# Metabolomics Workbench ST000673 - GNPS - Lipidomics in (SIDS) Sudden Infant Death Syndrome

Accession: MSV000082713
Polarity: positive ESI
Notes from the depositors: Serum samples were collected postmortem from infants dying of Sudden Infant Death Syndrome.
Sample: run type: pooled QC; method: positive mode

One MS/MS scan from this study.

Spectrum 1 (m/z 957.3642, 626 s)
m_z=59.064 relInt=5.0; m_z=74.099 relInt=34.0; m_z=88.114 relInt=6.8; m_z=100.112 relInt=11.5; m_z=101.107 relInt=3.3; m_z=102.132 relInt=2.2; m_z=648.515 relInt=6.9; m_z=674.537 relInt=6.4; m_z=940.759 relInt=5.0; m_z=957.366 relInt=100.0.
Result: Small ions: 101.107 C5H13N2+, 100.112 C6H14N+.
